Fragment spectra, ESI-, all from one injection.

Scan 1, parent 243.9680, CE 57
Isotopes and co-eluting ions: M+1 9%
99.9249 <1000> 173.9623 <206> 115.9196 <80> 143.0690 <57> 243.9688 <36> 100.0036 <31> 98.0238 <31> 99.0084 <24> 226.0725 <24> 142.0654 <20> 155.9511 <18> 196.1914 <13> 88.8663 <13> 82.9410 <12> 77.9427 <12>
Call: Likely inorganic or metal-containing ion. Estimated probability 0.80. Observed at 65 s.

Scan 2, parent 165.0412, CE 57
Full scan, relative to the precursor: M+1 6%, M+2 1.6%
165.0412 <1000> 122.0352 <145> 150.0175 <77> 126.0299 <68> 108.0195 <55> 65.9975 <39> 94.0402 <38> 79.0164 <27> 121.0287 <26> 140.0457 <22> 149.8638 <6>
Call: Tentatively 1-Methylxanthine, Cn1c(=O)[nH]c2nc[nH]c2c1=O or a related isomer (C6H6N4O2, [M-H]-). A better scan would help confirm this. Estimated probability 0.58. Observed at 66 s.
Candidates for C6H6N4O2 [M-H]-, with the chance of each: 1-Methylxanthine, Cn1c(=O)[nH]c2nc[nH]c2c1=O: 26% | something else: 74%
Peak formulas, by exact mass: 65.9975 = C3NO- loss of C3H5N3O | 94.0402 = C4H4N3- loss of C2HNO2 | 108.0195 = C4H2N3O- loss of C2H3NO | 122.0352 = C5H4N3O- loss of HNCO | 126.0299 = C4H4N3O2- loss of C2HN | 165.0412 = C6H5N4O2- precursor

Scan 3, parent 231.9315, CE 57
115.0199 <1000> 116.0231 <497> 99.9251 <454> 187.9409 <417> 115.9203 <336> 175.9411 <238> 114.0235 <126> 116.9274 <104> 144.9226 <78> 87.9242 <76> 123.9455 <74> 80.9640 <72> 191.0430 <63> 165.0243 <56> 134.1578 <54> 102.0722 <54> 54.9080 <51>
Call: Likely inorganic or metal-containing ion. A better scan would help confirm this. Estimated probability 0.78. Observed at 65 s.

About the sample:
Mass spectrometer: Thermo Q Exactive HF hybrid Orbitrap
Medium: Brain Heart Infusion
Run type: medium control
Material: bacterial growth medium
This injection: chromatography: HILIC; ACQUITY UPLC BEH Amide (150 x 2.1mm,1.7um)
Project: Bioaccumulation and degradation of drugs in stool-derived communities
